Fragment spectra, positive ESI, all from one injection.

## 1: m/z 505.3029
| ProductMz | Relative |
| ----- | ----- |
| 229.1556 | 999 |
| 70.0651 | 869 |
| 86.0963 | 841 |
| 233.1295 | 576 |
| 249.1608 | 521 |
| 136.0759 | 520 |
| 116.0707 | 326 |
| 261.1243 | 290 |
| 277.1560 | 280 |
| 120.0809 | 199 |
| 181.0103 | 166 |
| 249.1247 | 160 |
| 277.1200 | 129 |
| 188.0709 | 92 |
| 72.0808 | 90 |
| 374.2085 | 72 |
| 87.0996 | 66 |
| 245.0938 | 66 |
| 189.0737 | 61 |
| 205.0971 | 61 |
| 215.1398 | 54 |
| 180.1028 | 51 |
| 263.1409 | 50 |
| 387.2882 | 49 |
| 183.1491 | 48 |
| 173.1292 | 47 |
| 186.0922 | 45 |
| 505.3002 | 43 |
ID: [M+H]+ of C26H40N4O6; a weak lead is CCC(C)C(NC(=O)C1CCCN1C(=O)C(NC(=O)C(N)Cc1ccc(O)cc1)C(C)CC)C(=O)O or something close to it. Estimated probability 0.52. Retention 286 s.
Peak assignments: 70.0651: C4H8N+ | 72.0808: C4H10N+ | 86.0963: C5H12N+ | 116.0707: C5H10NO2+ | 120.0809: C8H10N+ | 136.0759: C8H10NO+ | 173.1292: C8H17N2O2+ | 180.1028: C10H14NO2+ | 183.1491: C10H19N2O+ | 186.0922: C12H12NO+ | 188.0709: C11H10NO2+ | 205.0971: C11H13N2O2+ | 215.1398: C10H19N2O3+ | 229.1556: C11H21N2O3+ | 233.1295: C13H17N2O2+ | 249.1608: C14H21N2O2+ | 261.1243: C14H17N2O3+ | 277.1200: C17H15N3O+• | 277.1560: C15H21N2O3+ | 374.2085: C20H28N3O4+ | 505.3002: precursor

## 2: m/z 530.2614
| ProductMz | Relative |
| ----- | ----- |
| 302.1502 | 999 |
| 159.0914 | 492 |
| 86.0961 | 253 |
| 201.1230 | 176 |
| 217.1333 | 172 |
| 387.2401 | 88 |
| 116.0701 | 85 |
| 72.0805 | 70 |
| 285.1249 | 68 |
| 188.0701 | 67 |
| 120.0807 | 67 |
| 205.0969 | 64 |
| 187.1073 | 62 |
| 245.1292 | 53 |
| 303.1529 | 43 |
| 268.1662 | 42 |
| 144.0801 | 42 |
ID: Ion C26H36N5O7+, likely [M+H]+ of C26H35N5O7; structure open. Estimated probability 0.73. Retention 290 s.
Peak assignments: 72.0805: C4H10N+ | 86.0961: C5H12N+ | 116.0701: C5H10NO2+ | 120.0807: C8H10N+ | 144.0801: C10H10N+ | 159.0914: C10H11N2+ | 187.1073: C8H15N2O3+ | 188.0701: C11H10NO2+ | 201.1230: C9H17N2O3+ | 205.0969: C11H13N2O2+ | 217.1333: C13H17N2O+ | 245.1292: C14H17N2O2+ | 268.1662: C13H22N3O3+ | 302.1502: C16H20N3O3+ | 387.2401: C21H31N4O3+

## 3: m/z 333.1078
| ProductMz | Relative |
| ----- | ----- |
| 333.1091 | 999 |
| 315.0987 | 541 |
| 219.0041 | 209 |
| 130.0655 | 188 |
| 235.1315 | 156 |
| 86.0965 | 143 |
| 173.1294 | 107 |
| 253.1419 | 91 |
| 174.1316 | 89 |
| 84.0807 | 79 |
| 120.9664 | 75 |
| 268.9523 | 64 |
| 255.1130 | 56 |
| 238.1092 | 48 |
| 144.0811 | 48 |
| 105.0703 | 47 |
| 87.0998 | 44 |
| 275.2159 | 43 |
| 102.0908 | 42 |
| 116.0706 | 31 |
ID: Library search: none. Tentative formulas, best first: C16H17N2O6+, score 0.51. The first would be C16H16N2O6 as [M+H]+. If C16H17N2O6+: fragments: 315.0987 C16H15N2O5+, 255.1130 C15H15N2O2+, 144.0811 C10H10N+, 130.0655 C9H8N+, 116.0706 C5H10NO2+, 105.0703 C8H9+, 84.0807 C5H10N+. Retention 296 s.

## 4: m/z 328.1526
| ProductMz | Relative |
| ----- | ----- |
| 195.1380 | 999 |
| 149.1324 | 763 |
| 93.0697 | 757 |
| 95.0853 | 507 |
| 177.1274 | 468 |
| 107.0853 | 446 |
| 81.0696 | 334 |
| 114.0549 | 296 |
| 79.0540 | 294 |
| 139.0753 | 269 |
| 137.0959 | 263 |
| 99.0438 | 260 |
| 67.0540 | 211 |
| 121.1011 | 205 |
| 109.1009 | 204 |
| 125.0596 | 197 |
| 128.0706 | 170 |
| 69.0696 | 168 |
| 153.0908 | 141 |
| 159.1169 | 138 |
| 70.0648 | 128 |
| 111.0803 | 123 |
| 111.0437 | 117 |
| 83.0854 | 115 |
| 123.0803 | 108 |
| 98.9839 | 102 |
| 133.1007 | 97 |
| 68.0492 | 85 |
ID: Tentative composition C12H27NO7P+. Estimated probability 0.77. Retention 296 s.
Peak assignments: 67.0540: C5H7+ | 69.0696: C5H9+ | 79.0540: C6H7+ | 81.0696: C6H9+ | 83.0854: C6H11+ | 93.0697: C7H9+ | 95.0853: C7H11+ | 98.9839: H4O4P+ | 99.0438: C5H7O2+ | 107.0853: C8H11+ | 109.1009: C8H13+ | 111.0437: C6H7O2+ | 111.0803: C7H11O+ | 121.1011: C9H13+ | 123.0803: C8H11O+ | 125.0596: C7H9O2+ | 133.1007: C10H13+ | 137.0959: C9H13O+ | 139.0753: C8H11O2+ | 149.1324: C11H17+ | 153.0908: C9H13O2+ | 159.1169: C12H15+ | 177.1274: C12H17O+

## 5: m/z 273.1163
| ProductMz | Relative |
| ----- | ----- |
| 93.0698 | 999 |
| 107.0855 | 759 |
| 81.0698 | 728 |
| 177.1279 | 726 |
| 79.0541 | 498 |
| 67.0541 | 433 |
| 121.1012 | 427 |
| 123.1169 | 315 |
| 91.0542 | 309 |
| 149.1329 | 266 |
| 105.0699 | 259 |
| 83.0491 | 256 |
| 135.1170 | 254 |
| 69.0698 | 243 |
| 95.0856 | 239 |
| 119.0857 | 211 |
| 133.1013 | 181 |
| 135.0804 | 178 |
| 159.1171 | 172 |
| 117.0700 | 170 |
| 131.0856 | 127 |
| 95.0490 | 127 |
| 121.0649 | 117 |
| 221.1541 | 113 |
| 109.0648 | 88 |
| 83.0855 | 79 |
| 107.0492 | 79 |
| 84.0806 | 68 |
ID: Tentative composition C13H21O4S+. Estimated probability 0.82. Retention 297 s.
Peak assignments: 67.0541: C5H7+ | 69.0698: C5H9+ | 79.0541: C6H7+ | 81.0698: C6H9+ | 83.0491: C5H7O+ | 83.0855: C6H11+ | 91.0542: C7H7+ | 93.0698: C7H9+ | 95.0490: C6H7O+ | 95.0856: C7H11+ | 105.0699: C8H9+ | 107.0492: C7H7O+ | 107.0855: C8H11+ | 109.0648: C7H9O+ | 117.0700: C9H9+ | 119.0857: C9H11+ | 121.0649: C8H9O+ | 121.1012: C9H13+ | 123.1169: C9H15+ | 131.0856: C10H11+ | 133.1013: C10H13+ | 135.0804: C9H11O+ | 135.1170: C10H15+ | 149.1329: C11H17+ | 159.1171: C12H15+ | 177.1279: C12H17O+ (CH4O3S lost)

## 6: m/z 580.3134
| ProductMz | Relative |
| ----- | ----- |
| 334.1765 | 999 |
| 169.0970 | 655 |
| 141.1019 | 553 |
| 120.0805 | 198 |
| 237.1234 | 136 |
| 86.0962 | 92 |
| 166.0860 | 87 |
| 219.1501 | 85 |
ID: Ion C31H42N5O6+, likely [M+H]+ of C31H41N5O6; structure open. Estimated probability 0.79. Retention 298 s.
Peak assignments: 86.0962: C5H12N+ | 120.0805: C8H10N+ | 141.1019: C7H13N2O+ | 166.0860: C9H12NO2+ | 169.0970: C8H13N2O2+ | 219.1501: C13H19N2O+ | 237.1234: C12H17N2O3+ | 334.1765: C17H24N3O4+
Candidates for C31H41N5O6 [M+H]+, with the chance of each: 0.20 CC(NC(=O)C1CCCN1C(=O)C(NC(=O)C(N)Cc1ccccc1)C(C)C)C(=O)NC(Cc1ccccc1)C(=O)O (in silico) | 0.80 something else

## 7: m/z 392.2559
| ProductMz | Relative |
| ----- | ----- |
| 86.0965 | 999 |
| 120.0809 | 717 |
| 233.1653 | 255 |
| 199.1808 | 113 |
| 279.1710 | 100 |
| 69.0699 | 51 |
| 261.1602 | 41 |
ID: [M+H]+ of C21H33N3O4; a weak lead is Leu-Leu-Phe, CC(C)CC(N)C(=O)NC(CC(C)C)C(=O)NC(Cc1ccccc1)C(=O)O or something close to it. Class: Polypeptides. Estimated probability 0.52. Retention 298 s.
Peak assignments: 69.0699: C5H9+ | 86.0965: C5H12N+ | 120.0809: C8H10N+ | 199.1808: C11H23N2O+ | 233.1653: C14H21N2O+ | 261.1602: C15H21N2O2+ | 279.1710: C15H23N2O3+
Candidates for C21H33N3O4 [M+H]+, with the chance of each: 0.21 Leu-Leu-Phe, CC(C)CC(N)C(=O)NC(CC(C)C)C(=O)NC(Cc1ccccc1)C(=O)O | 0.05 Ile-Leu-Phe, CCC(C)C(N)C(=O)NC(CC(C)C)C(=O)NC(Cc1ccccc1)C(=O)O | 0.05 Leu-Ile-Phe, CCC(C)C(NC(=O)C(N)CC(C)C)C(=O)NC(Cc1ccccc1)C(=O)O | 0.04 Ile-Ile-Phe, CCC(C)C(N)C(=O)NC(C(=O)NC(Cc1ccccc1)C(=O)O)C(C)CC | 0.65 something else

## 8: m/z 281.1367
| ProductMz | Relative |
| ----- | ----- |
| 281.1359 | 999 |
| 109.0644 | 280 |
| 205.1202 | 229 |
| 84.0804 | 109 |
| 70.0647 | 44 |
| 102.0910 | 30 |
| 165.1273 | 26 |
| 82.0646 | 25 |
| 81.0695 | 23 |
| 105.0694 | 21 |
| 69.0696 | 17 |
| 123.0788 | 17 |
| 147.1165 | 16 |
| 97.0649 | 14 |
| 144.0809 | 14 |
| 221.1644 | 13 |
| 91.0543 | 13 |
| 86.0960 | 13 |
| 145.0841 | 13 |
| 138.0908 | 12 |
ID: Tentative composition C11H17N6O3+. Another ion of the same compound would help confirm this. Estimated probability 0.66. Retention 300 s.
Peak assignments: 69.0696: C5H9+ | 70.0647: C4H8N+ | 81.0695: C6H9+ | 82.0646: C5H8N+ | 84.0804: C5H10N+ | 86.0960: C5H12N+ | 91.0543: C7H7+ | 97.0649: C6H9O+ | 102.0910: C5H12NO+ | 109.0644: C7H9O+ | 138.0908: C8H12NO+ | 205.1202: C9H13N6+ (C2H4O3 lost) | 281.1359: precursor

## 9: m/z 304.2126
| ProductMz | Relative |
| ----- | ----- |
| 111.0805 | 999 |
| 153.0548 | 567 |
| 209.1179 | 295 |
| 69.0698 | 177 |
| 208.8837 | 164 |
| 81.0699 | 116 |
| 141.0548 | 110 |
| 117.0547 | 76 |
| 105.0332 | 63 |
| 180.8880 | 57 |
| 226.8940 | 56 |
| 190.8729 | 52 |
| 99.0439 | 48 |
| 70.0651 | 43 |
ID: Tentative composition C15H30NO5+. Estimated probability 0.51. Retention 301 s.
Peak assignments: 69.0698: C5H9+ | 70.0651: C4H8N+ | 81.0699: C6H9+ | 99.0439: C5H7O2+ | 105.0332: C7H5O+ | 111.0805: C7H11O+ | 117.0547: C5H9O3+ | 141.0548: C7H9O3+ | 153.0548: C8H9O3+ | 209.1179: C12H17O3+ (C3H13NO2 lost)

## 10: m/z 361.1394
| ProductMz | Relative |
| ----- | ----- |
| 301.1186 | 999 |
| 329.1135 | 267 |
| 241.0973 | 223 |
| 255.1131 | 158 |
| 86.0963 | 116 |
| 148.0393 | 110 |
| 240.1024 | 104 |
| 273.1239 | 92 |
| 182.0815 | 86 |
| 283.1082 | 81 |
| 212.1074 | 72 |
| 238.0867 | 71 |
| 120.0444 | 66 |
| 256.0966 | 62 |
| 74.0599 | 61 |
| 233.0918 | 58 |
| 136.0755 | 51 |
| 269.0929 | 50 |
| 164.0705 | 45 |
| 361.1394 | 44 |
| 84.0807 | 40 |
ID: Ion C18H21N2O6+, likely [M+H]+ of C18H20N2O6; structure open. Estimated probability 0.77. Retention 302 s.
Peak assignments: 74.0599: C3H8NO+ | 84.0807: C5H10N+ | 86.0963: C5H12N+ | 120.0444: C7H6NO+ | 136.0755: C8H10NO+ | 148.0393: C8H6NO2+ | 164.0705: C9H10NO2+ | 182.0815: C9H12NO3+ | 212.1074: C14H14NO+ | 233.0918: C12H13N2O3+ | 238.0867: C15H12NO2+ | 240.1024: C15H14NO2+ | 241.0973: C14H13N2O2+ | 255.1131: C15H15N2O2+ | 256.0966: C15H14NO3+ | 269.0929: C15H13N2O3+ (C3H8O3 lost) | 273.1239: C15H17N2O3+ (C3H4O3 lost) | 283.1082: C16H15N2O3+ (C2H6O3 lost) | 301.1186: C16H17N2O4+ (C2H4O2 lost) | 329.1135: C17H17N2O5+ (CH4O lost) | 361.1394: precursor

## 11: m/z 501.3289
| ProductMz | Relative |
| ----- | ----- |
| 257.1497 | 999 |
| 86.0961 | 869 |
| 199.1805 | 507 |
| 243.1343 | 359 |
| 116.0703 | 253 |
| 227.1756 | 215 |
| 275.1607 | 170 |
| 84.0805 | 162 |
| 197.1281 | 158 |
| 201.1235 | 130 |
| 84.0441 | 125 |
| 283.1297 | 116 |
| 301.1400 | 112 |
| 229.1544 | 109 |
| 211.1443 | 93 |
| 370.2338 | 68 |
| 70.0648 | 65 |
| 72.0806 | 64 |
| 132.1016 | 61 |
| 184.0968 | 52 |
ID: Tentative composition C24H45N4O7+. Estimated probability 0.84. Retention 303 s.
Peak assignments: 70.0648: C4H8N+ | 72.0806: C4H10N+ | 84.0441: C4H6NO+ | 84.0805: C5H10N+ | 86.0961: C5H12N+ | 116.0703: C5H10NO2+ | 132.1016: C6H14NO2+ | 184.0968: C9H14NO3+ | 197.1281: C10H17N2O2+ | 199.1805: C11H23N2O+ | 201.1235: C9H17N2O3+ | 211.1443: C11H19N2O2+ | 227.1756: C12H23N2O2+ | 229.1544: C11H21N2O3+ | 243.1343: C11H19N2O4+ | 257.1497: C12H21N2O4+ | 275.1607: C12H23N2O5+ | 283.1297: C13H19N2O5+ | 301.1400: C13H21N2O6+ | 370.2338: C18H32N3O5+

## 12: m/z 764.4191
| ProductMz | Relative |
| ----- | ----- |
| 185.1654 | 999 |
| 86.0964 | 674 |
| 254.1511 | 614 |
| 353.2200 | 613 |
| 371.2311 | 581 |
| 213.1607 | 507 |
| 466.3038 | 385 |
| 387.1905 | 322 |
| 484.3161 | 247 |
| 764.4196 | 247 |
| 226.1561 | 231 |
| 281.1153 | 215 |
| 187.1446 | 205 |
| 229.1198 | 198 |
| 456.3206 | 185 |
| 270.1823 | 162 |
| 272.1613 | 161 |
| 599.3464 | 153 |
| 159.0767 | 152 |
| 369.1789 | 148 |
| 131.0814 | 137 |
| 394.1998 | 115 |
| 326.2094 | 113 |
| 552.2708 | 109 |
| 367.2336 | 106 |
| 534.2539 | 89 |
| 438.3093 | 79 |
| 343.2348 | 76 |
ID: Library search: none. No confident formula. By mass alone: 159.0767 C6H11N2O3+, 131.0814 C5H11N2O2+, 86.0964 C5H12N+. Retention 304 s.

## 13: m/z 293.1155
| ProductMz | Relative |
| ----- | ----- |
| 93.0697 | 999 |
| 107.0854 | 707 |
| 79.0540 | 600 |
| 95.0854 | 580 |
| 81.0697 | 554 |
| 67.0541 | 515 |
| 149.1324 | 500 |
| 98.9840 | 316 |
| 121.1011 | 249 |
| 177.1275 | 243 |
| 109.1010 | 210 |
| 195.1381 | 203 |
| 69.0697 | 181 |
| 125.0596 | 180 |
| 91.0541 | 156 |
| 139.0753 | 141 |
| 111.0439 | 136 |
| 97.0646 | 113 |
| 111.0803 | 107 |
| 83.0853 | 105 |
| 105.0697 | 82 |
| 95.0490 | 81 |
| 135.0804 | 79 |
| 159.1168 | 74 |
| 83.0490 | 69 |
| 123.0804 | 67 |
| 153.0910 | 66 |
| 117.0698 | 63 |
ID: Ion C14H22KO4+, likely [M+K]+ of C14H22O4; structure open. Another ion of the same compound would help confirm this. Estimated probability 0.73. Retention 306 s.
Peak assignments: 67.0541: C5H7+ | 69.0697: C5H9+ | 79.0540: C6H7+ | 81.0697: C6H9+ | 83.0490: C5H7O+ | 83.0853: C6H11+ | 91.0541: C7H7+ | 93.0697: C7H9+ | 95.0490: C6H7O+ | 95.0854: C7H11+ | 97.0646: C6H9O+ | 98.9840: C2H4KO2+ | 105.0697: C8H9+ | 107.0854: C8H11+ | 109.1010: C8H13+ | 111.0439: C6H7O2+ | 111.0803: C7H11O+ | 117.0698: C9H9+ | 121.1011: C9H13+ | 123.0804: C8H11O+ | 125.0596: C7H9O2+ | 135.0804: C9H11O+ | 139.0753: C8H11O2+ | 149.1324: C11H17+ | 153.0910: C9H13O2+ | 159.1168: C12H15+ | 177.1275: C12H17O+ | 195.1381: C12H19O2+ (C2H3KO2 lost)

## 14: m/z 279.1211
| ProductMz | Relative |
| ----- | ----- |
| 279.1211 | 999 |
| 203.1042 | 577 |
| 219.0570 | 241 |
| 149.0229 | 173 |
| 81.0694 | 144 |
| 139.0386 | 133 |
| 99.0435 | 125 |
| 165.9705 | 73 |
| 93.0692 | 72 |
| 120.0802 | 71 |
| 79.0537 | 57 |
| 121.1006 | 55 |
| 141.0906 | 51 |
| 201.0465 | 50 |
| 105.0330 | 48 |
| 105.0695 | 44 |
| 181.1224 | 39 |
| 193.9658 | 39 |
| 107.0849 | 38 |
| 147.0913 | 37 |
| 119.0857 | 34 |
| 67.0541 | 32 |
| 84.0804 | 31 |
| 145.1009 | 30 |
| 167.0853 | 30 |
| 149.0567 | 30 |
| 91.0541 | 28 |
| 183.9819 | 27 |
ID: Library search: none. No confident formula. By mass alone: 147.0913 C9H11N2+, 145.1009 C11H13+, 121.1006 C9H13+, 120.0802 C8H10N+, 119.0857 C9H11+, 107.0849 C8H11+, 105.0695 C8H9+, 84.0804 C5H10N+, 81.0694 C6H9+, 79.0537 C6H7+, 67.0541 C5H7+. Retention 316 s.

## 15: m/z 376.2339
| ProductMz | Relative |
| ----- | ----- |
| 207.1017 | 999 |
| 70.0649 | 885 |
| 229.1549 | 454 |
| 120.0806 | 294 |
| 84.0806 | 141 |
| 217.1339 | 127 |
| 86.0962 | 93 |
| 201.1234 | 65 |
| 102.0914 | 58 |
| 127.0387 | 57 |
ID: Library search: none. No confident formula. By mass alone: 120.0806 C8H10N+, 102.0914 C5H12NO+, 86.0962 C5H12N+, 84.0806 C5H10N+, 70.0649 C4H8N+. Retention 317 s.

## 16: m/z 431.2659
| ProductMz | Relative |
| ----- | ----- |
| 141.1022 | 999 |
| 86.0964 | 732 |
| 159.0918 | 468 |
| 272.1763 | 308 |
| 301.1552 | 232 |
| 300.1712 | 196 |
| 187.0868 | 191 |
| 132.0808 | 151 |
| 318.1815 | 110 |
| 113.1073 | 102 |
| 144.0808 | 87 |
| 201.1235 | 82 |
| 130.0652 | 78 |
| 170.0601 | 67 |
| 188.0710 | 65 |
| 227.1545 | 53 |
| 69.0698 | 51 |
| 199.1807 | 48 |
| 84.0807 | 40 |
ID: Ion C23H35N4O4+, likely [M+H]+ of C23H34N4O4; structure open. Estimated probability 1.00. Retention 317 s.
Peak assignments: 69.0698: C5H9+ | 84.0807: C5H10N+ | 86.0964: C5H12N+ | 113.1073: C6H13N2+ | 130.0652: C9H8N+ | 132.0808: C9H10N+ | 141.1022: C7H13N2O+ | 144.0808: C10H10N+ | 159.0918: C10H11N2+ | 170.0601: C11H8NO+ | 187.0868: C11H11N2O+ | 188.0710: C11H10NO2+ | 199.1807: C11H23N2O+ | 201.1235: C9H17N2O3+ | 227.1545: C15H19N2+ | 272.1763: C16H22N3O+ | 300.1712: C17H22N3O2+ | 301.1552: C17H21N2O3+ | 318.1815: C17H24N3O3+
Candidates for C23H34N4O4 [M+H]+, with the chance of each: 0.06 CCC(C)C(N)C(=O)NC(Cc1c[nH]c2ccccc12)C(=O)NC(C(=O)O)C(C)CC | 0.04 CCC(C)C(NC(=O)C(Cc1c[nH]c2ccccc12)NC(=O)C(N)CC(C)C)C(=O)O | 0.90 something else

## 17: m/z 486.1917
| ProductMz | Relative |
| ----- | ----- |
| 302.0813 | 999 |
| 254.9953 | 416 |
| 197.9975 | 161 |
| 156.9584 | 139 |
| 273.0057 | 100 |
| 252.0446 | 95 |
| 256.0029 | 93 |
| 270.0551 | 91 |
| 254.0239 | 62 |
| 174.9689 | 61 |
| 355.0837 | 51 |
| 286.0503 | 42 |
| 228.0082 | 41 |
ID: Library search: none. Tentative formulas, best first: C21H32N3O8S+, score 0.33. Retention 319 s.

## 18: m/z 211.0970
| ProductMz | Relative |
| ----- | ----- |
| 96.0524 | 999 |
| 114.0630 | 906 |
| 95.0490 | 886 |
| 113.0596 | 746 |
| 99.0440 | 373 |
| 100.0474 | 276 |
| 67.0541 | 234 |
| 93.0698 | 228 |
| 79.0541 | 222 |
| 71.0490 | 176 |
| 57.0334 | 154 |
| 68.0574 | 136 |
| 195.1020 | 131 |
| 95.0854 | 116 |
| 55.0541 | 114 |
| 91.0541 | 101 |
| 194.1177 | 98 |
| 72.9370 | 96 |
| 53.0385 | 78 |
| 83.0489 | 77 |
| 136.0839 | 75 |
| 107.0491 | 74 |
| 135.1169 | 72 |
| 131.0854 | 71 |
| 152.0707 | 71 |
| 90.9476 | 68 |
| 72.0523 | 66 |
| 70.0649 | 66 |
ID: Ion formula C11H15O4+; adduct and structure open. Estimated probability 0.93. Retention 319 s.
Peak assignments: 53.0385: C4H5+ | 55.0541: C4H7+ | 57.0334: C3H5O+ | 67.0541: C5H7+ | 71.0490: C4H7O+ | 79.0541: C6H7+ | 83.0489: C5H7O+ | 91.0541: C7H7+ | 93.0698: C7H9+ | 95.0490: C6H7O+ | 95.0854: C7H11+ | 99.0440: C5H7O2+ | 107.0491: C7H7O+ | 113.0596: C6H9O2+ (C5H6O2 lost) | 131.0854: C10H11+ (CH4O4 lost)

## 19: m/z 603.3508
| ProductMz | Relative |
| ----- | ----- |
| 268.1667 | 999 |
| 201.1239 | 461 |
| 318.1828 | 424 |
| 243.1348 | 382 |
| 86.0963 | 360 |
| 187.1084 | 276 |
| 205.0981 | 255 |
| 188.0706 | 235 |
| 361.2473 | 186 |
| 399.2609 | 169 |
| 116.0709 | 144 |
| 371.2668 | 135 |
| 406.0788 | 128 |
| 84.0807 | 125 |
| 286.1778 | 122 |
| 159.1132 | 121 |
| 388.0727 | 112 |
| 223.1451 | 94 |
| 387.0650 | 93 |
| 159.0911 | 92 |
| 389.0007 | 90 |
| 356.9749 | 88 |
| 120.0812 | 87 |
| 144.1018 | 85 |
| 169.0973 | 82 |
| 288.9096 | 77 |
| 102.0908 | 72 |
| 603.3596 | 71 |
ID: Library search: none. No confident formula. By mass alone: 169.0973 C8H13N2O2+, 159.1132 C7H15N2O2+, 159.0911 C10H11N2+, 144.1018 C7H14NO2+, 120.0812 C8H10N+, 116.0709 C5H10NO2+, 86.0963 C5H12N+, 84.0807 C5H10N+. Retention 320 s.

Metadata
Source: Streptomyces coelicolor
Mass spectrometer: Orbitrap ID-X
Sample metadata: method: Orbitrap ID-X LC-MS/MS; extract: butanol
Title: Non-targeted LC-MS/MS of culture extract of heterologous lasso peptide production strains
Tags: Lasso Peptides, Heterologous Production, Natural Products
